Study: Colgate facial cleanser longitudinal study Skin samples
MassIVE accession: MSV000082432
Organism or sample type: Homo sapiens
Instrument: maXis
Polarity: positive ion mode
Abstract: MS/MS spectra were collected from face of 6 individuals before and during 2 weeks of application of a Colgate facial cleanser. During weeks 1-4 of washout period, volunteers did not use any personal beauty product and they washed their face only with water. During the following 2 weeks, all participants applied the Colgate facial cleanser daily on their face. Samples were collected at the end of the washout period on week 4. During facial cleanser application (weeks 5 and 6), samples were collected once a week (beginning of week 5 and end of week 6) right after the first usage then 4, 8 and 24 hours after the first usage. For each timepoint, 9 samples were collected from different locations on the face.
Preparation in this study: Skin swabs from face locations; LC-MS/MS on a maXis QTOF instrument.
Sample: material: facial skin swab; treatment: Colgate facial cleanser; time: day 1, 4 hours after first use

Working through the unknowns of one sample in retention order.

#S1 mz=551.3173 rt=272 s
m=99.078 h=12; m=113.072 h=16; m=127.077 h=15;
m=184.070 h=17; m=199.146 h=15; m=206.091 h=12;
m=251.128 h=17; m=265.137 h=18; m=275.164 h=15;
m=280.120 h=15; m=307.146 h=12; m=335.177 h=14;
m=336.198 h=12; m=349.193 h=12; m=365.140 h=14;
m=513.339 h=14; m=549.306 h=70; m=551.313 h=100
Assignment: Fragments with one fitting formula: 113.072 C5H9N2O+.

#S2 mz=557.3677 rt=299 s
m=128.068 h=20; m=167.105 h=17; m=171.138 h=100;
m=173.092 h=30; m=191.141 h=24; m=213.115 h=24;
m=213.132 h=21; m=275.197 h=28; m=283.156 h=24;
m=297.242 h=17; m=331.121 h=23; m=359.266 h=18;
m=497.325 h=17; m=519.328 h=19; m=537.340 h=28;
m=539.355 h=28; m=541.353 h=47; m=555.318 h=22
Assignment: Neutral losses: H2O to 539.355.

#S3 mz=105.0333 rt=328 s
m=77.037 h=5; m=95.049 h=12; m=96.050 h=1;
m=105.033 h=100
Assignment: Ion formula probably C7H5O+.

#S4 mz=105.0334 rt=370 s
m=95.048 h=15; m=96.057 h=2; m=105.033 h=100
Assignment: Ion formula probably C7H5O+.

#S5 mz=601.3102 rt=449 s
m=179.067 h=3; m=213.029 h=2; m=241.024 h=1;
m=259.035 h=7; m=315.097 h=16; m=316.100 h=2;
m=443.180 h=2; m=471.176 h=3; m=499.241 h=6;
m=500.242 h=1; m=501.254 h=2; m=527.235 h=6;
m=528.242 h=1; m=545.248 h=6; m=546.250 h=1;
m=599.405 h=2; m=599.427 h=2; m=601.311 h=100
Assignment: Ion C28H51NaO10P+, likely [M+Na]+ of C28H51O10P; structure open. Estimated probability 0.82.
Assigned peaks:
  601.311 precursor
  545.248 C24H43NaO10P+ (C4H8 lost)
  527.235 C24H41NaO9P+ (C4H10O lost)
  501.254 C23H43NaO8P+
  471.176 C20H33NaO9P+
  443.180 C19H33NaO8P+
  179.067 C8H12NaO3+

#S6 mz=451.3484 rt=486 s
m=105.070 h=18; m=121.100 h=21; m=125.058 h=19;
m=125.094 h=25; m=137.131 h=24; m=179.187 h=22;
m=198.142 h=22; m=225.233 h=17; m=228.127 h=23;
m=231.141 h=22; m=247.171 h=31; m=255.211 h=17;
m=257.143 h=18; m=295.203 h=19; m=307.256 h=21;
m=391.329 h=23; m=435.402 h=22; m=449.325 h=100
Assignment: Neutral losses: C2H4O2 to 391.329. Fragments with one fitting formula: 105.070 C8H9+.

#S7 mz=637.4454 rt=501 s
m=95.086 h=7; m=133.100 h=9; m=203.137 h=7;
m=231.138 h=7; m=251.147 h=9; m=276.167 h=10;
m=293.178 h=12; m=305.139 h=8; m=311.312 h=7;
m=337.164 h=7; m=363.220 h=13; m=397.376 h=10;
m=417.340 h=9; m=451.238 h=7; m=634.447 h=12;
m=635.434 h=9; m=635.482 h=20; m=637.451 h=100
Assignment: Fragments with one fitting formula: 95.086 C7H11+.

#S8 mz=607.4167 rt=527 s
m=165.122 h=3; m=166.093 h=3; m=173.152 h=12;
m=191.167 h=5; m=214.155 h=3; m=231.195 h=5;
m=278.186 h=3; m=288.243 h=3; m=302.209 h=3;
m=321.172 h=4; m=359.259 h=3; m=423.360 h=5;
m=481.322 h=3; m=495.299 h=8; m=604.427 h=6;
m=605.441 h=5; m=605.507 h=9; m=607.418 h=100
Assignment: Fragments with one fitting formula: 165.122 C6H17N2O3+.

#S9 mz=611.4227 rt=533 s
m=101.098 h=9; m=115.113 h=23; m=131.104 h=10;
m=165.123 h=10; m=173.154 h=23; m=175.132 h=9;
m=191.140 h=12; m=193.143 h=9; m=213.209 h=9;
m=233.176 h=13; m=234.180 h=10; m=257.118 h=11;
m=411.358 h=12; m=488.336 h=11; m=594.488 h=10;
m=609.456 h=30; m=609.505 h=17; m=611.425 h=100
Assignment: Fragments with one fitting formula: 173.154 C10H21O2+, 115.113 C7H15O+.
